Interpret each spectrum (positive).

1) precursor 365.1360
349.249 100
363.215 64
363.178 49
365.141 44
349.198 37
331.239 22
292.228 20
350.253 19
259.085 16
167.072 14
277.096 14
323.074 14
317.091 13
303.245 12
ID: Ion formula C20H22NaO5+; adduct and structure open. Another ion of the same compound would help confirm this. Some main peaks are unassigned, so the spectrum may be mixed. RT 4.0 min.

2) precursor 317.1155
149.061 100 C9H9O2+ (loss of C6H13ClO3)
107.050 80 C7H7O+
98.976 41
105.034 35 C7H5O+
158.997 24
315.180 21
177.008 20
201.006 17
116.986 16
182.996 15
219.019 14 C12H8ClO2+ (loss of C3H14O3)
249.027 14
267.090 14
267.040 11
ID: Likely formula C15H21ClO5 ([M+H]+, ion C15H22ClO5+). RT 4.1 min.
Candidates for C15H21ClO5 [M+H]+, with the chance of each: 2-[2-[2-(2-chloroethoxy)ethoxy]ethoxy]ethyl benzoate, O=C(OCCOCCOCCOCCCl)c1ccccc1 (in silico): 13%; other: 87%

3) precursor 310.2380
292.227 100 C18H30NO2+ (loss of H2O)
310.238 66 precursor
293.225 40
275.211 20
264.231 13 C17H30NO+ (loss of CH2O2)
308.223 10
95.084 9 C7H11+
192.141 9 C12H18NO+ (loss of C6H14O2)
79.055 8 C6H7+
149.097 8 C10H13O+ (loss of C8H19NO2)
131.083 8
135.082 7 C9H11O+ (loss of C9H21NO2)
290.214 7
151.120 6
ID: Best ion formula, uncertain: C18H32NO3+. RT 4.1 min.

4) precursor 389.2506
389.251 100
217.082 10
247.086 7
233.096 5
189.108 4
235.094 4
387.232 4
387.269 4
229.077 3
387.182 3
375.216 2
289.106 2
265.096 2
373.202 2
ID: Formula: undetermined. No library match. RT 4.2 min.

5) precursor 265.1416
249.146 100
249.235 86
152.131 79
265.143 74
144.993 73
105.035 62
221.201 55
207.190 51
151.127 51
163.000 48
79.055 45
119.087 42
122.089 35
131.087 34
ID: Ion formula C15H21O4+; adduct and structure open. This scan alone may not settle the call. Some main peaks are unassigned, so the spectrum may be mixed. RT 4.3 min.

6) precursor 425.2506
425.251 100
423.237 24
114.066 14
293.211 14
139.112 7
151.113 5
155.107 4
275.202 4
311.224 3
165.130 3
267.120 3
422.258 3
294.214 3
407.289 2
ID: Best ion formula, uncertain: C18H37N2O9+. Another ion of the same compound would help confirm this. RT 4.3 min.

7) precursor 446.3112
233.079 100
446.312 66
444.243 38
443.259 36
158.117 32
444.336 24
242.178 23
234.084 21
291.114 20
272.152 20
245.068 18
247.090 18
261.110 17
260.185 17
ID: Formula: undetermined. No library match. RT 4.4 min.

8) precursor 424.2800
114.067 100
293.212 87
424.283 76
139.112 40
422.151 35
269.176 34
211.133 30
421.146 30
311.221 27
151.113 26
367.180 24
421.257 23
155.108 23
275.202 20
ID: Formula: undetermined. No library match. RT 4.4 min.

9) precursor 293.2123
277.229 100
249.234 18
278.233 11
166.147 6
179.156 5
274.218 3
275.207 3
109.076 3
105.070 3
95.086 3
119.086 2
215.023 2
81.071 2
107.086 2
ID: Best ion formula, uncertain: C18H29O3+. This scan alone may not settle the call. Some main peaks are unassigned, so the spectrum may be mixed. RT 4.4 min.

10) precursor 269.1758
267.157 100
93.070 99 C7H9+ (loss of C8H16O4)
81.070 82 C6H9+ (loss of C9H16O4)
159.118 68 C12H15+ (loss of C3H10O4)
91.055 64 C7H7+ (loss of C8H18O4)
131.086 55 C10H11+ (loss of C5H14O4)
133.103 54 C10H13+ (loss of C5H12O4)
149.134 54 C11H17+ (loss of C4H8O4)
95.086 53 C7H11+ (loss of C8H14O4)
107.085 50 C8H11+ (loss of C7H14O4)
79.054 47 C6H7+ (loss of C9H18O4)
105.071 43 C8H9+ (loss of C7H16O4)
269.175 34 precursor
121.101 30 C9H13+ (loss of C6H12O4)
ID: Best ion formula, uncertain: C15H25O4+. This scan alone may not settle the call. RT 4.5 min.

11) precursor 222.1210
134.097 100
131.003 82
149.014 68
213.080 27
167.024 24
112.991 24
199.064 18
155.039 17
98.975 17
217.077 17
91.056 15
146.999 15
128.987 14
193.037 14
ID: Formula: undetermined. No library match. RT 4.5 min.

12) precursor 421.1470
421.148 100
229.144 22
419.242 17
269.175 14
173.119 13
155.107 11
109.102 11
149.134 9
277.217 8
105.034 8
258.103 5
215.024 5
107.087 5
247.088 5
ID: Small ions: 149.134 C11H17+, 107.087 C8H11+. Formula: undetermined. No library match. RT 4.5 min.

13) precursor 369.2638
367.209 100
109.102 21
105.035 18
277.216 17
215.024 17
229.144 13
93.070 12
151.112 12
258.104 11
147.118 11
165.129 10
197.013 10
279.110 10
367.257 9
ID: Best ion formula, uncertain: C21H37O5+. This scan alone may not settle the call. RT 4.5 min.

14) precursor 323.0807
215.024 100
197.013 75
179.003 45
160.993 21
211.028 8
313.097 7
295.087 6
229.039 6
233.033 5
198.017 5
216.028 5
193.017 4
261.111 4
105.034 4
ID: Likely metal adduct ion. RT 4.5 min.

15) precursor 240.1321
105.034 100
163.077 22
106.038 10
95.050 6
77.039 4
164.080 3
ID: Candidate ion formulas, none certain: C11H18N3O3+ 0.13. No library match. RT 4.5 min.

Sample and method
Organism or sample type: Homo sapiens
Instrument: impact
Material: Urine
Method: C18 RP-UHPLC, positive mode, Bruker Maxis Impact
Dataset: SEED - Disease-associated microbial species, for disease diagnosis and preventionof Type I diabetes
